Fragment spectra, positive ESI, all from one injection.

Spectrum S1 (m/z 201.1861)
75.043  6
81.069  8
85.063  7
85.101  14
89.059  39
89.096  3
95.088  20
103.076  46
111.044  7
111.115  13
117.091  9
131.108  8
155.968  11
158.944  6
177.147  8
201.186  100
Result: Low-mass fragments fit 89.096 C5H13O+, 85.101 C6H13+. Observed at 300 s.

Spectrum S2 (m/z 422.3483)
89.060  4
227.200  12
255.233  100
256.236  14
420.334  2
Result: Ion formula C22H48NO6+; adduct and structure open. Much of the strong signal is not assigned to this ion. Observed at 330 s.

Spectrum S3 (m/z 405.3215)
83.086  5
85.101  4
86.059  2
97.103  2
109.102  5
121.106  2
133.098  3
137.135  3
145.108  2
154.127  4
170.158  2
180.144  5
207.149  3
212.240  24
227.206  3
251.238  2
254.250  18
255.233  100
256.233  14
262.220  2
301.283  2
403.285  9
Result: Ion C22H45O6+, likely [M+H]+ of C22H44O6; structure open. Observed at 332 s.

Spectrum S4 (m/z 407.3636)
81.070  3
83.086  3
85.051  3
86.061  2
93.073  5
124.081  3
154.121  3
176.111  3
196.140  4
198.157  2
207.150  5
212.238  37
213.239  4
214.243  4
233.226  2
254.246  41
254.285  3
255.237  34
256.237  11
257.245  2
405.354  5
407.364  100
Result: Low-mass fragments fit 83.086 C6H11+, 81.070 C6H9+. Observed at 333 s.

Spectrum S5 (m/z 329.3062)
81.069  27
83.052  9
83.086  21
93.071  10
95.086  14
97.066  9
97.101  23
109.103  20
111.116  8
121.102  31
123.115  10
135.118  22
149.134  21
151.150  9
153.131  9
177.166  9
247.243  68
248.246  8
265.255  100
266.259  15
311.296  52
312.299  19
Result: Best ion formula, uncertain: C20H41O3+. Another ion of the same compound would help confirm this. Observed at 387 s.

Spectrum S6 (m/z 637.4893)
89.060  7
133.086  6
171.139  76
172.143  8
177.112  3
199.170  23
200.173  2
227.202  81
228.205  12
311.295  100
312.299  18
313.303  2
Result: Low-mass fragments fit 133.086 C6H13O3+, 89.060 C4H9O2+. Observed at 402 s.

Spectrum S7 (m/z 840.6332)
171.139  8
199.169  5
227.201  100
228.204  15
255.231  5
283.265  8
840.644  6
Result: Ion C44H90NO13+, likely [M+NH4]+ of C44H86O13; structure open. Observed at 452 s.
Peak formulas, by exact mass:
840.644 = C44H90NO13+ (precursor)
255.231 = C16H31O2+
227.201 = C14H27O2+
199.169 = C12H23O2+
Structure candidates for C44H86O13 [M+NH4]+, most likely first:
CCCCCCCCCCCC(=O)OCCOCCOCCOCCOCCOCCOCCOCCOCCOCCOC(=O)CCCCCCCCCCC 0.45
CCCCCCCCCCCCCCCC(=O)OCCOCCOCCOCCOCCOCCOCCOCCOCCOCCOC(=O)CCCCCCC 0.08
CCCCCCCCCCCCCC(=O)OCCOCCOCCOCCOCCOCCOCCOCCOCCOCCOC(=O)CCCCCCCCC (in silico) 0.04
CCCCCCCCCCCCCCCC(=O)OCCOCCOCCOCCOCCOCCOCCOCCOCCOCCOC(=O)C(CC)CCCC 0.03
none of these 0.40

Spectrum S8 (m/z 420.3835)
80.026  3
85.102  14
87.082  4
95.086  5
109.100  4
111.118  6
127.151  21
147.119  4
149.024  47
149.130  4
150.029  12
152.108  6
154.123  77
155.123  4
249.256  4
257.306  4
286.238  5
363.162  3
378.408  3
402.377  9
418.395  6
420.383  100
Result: Ion formula C27H50NO2+; adduct and structure open. Observed at 470 s.

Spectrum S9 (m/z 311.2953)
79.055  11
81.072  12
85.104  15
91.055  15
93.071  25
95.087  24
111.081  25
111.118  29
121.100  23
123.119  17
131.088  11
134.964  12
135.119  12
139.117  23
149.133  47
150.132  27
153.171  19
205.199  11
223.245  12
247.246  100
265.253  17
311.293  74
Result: Best ion formula, uncertain: C20H39O2+. Much of the strong signal is not assigned to this ion. Observed at 484 s.

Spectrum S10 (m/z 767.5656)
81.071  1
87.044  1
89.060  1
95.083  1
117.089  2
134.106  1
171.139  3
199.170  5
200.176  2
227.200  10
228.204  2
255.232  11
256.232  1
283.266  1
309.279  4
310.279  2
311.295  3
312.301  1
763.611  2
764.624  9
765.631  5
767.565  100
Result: Low-mass fragments fit 89.060 C4H9O2+, 87.044 C4H7O2+. Observed at 499 s.

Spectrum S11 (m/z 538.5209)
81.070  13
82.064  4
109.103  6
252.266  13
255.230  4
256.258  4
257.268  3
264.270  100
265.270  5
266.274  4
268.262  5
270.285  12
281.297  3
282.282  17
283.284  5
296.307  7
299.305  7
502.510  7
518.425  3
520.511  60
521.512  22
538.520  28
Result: Ion formula C34H68NO3+; adduct and structure open. This scan alone may not settle the call. Observed at 535 s.

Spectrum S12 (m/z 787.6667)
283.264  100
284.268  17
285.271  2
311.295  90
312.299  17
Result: [M+H]+ of C46H90O9; a weak lead is CCCCCCCCCCCCCCCCCC(=O)OCCOCCOCCOCCOCCOCCOC(=O)CCCCCCCCCCCCCCC or something close to it. Observed at 543 s.
Peak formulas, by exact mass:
311.295 = C20H39O2+
283.264 = C18H35O2+
Structure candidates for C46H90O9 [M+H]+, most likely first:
CCCCCCCCCCCCCCCCCC(=O)OCCOCCOCCOCCOCCOCCOC(=O)CCCCCCCCCCCCCCC 0.65
none of these 0.35

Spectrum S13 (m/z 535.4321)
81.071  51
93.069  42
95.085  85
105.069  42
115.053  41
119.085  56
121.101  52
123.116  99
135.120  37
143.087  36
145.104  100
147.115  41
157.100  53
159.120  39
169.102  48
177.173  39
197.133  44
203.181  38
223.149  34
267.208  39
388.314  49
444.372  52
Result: Low-mass fragments fit 169.102 C13H13+, 157.100 C12H13+, 121.101 C9H13+, 119.085 C9H11+, 115.053 C9H7+, 95.085 C7H11+, 93.069 C7H9+. Observed at 601 s.

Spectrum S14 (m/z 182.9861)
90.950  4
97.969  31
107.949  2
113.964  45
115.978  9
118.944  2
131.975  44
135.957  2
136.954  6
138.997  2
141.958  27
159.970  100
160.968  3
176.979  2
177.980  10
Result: Reads as inorganic or metal-containing ion. Observed at 659 s.

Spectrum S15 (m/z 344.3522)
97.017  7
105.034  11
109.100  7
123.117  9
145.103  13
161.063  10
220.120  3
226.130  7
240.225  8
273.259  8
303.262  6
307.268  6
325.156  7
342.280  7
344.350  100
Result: Low-mass fragments fit 123.117 C9H15+, 109.100 C8H13+. Observed at 698 s.

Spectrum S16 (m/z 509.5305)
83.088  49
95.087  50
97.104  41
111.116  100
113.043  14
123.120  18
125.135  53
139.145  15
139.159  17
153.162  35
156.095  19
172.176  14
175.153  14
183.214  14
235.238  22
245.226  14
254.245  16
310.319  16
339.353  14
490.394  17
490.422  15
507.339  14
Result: Best ion formula, uncertain: C34H69O2+. Much of the strong signal is not assigned to this ion. Observed at 714 s.

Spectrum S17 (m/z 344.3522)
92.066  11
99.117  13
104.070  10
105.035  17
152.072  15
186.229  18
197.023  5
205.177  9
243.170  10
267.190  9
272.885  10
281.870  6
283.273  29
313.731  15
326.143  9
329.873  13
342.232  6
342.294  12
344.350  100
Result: Low-mass fragments fit 104.070 C4H10NO2+, 99.117 C7H15+. Observed at 729 s.

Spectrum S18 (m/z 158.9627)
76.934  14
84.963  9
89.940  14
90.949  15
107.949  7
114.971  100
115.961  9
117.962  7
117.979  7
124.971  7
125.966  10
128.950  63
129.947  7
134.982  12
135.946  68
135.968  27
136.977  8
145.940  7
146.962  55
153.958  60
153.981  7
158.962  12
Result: Reads as inorganic or metal-containing ion. Observed at 773 s.

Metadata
Species: Homo sapiens
MS platform: maXis
Study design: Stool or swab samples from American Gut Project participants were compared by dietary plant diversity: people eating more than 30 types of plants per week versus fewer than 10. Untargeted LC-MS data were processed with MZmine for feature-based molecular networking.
Method: maXis QTOF LC-MS
Data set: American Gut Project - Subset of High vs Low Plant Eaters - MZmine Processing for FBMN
